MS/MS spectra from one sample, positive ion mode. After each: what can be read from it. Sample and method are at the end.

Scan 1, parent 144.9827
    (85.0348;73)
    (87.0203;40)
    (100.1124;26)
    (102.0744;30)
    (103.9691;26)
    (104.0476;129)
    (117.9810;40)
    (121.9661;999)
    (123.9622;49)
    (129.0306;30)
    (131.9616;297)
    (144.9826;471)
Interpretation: Likely inorganic or metal-containing ion. RT 9.6 min.

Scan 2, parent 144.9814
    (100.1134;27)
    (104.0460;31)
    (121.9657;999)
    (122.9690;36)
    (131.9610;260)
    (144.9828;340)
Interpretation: Likely inorganic or metal-containing ion. RT 9.7 min.

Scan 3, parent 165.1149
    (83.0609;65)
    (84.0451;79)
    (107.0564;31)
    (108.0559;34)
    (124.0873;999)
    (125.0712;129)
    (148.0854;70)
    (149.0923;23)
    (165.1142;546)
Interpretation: Fragments with one fitting formula: 124.0873 C6H10N3+, 83.0609 C4H7N2+. No confident formula. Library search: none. RT 9.7 min.

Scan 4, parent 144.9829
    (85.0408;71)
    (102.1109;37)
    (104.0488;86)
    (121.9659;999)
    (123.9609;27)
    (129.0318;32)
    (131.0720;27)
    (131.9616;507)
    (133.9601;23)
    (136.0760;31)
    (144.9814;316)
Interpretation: Likely inorganic or metal-containing ion. RT 9.7 min.

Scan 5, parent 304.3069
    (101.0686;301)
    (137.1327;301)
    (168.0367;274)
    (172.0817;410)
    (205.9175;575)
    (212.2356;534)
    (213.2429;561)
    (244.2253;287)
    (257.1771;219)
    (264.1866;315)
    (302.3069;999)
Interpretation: Mass differences fit C3H9NO2 to 213.2429. No confident formula. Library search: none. RT 9.7 min.

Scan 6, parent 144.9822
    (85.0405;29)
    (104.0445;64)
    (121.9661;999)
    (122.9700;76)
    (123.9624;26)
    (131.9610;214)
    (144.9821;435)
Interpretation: Likely inorganic or metal-containing ion. RT 9.7 min.

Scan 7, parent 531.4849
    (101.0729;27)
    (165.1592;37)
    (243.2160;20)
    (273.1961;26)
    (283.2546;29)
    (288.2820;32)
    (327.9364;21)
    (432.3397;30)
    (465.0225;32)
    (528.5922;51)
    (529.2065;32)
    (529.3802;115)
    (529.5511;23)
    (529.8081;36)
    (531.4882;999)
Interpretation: Best ion formula, uncertain: C32H64N2NaO2+. Another ion of the same compound would help confirm this. RT 9.7 min.

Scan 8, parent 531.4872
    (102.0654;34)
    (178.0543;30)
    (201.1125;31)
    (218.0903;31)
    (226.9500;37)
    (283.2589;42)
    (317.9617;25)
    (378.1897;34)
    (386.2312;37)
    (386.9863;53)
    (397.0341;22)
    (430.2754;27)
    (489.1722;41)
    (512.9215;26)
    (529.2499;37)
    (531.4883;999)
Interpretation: Best ion formula, uncertain: C32H64N2NaO2+. Another ion of the same compound would help confirm this. RT 9.8 min.

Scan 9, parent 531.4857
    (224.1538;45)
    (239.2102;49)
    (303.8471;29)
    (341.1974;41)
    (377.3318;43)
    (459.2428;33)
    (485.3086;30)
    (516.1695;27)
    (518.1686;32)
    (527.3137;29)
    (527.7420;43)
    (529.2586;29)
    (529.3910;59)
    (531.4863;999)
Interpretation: Best ion formula, uncertain: C32H64N2NaO2+. Another ion of the same compound would help confirm this. RT 9.8 min.

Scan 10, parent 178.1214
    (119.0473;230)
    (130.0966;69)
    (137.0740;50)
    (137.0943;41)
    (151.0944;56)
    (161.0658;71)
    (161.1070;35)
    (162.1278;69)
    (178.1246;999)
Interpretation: Mass differences fit C3H9N to 119.0473. Fragments with one fitting formula: 162.1278 C11H16N+. No confident formula. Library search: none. RT 9.8 min.

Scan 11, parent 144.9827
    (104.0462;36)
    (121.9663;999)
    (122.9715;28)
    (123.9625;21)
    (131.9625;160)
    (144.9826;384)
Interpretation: Likely inorganic or metal-containing ion. RT 10.0 min.

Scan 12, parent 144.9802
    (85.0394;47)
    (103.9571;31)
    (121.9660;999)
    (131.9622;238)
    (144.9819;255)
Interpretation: Likely inorganic or metal-containing ion. RT 10.1 min.

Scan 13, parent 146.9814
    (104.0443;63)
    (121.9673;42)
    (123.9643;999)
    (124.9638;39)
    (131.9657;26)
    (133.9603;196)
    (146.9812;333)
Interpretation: Likely inorganic or metal-containing ion. RT 10.1 min.

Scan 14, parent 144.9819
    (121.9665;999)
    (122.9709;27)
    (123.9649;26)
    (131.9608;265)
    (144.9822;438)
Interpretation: Likely inorganic or metal-containing ion. RT 10.2 min.

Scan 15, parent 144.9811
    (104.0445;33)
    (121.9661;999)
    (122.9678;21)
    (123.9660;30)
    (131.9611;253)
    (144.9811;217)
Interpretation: Likely inorganic or metal-containing ion. RT 10.2 min.

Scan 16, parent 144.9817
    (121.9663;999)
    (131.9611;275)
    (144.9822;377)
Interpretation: Likely inorganic or metal-containing ion. RT 10.2 min.

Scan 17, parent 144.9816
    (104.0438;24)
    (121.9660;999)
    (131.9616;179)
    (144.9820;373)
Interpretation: Likely inorganic or metal-containing ion. RT 10.2 min.

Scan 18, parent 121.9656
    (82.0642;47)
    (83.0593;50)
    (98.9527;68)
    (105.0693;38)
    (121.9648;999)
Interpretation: Likely inorganic or metal-containing ion. A better scan would help confirm this. RT 10.3 min.

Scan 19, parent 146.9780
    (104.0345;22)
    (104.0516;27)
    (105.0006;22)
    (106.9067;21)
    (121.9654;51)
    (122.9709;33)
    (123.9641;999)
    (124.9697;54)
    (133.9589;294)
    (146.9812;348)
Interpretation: Likely inorganic or metal-containing ion. RT 10.3 min.

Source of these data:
Sample origin: Homo sapiens
MS platform: maXis impact HD
Preparation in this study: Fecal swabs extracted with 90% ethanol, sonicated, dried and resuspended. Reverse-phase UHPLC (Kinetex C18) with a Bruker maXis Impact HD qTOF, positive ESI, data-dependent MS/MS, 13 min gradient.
Material: stool (fecal swab)
Extract: 90% ethanol-water
Method: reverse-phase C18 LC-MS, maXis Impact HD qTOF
Dataset: American Gut Phase 1 - Metabolomics
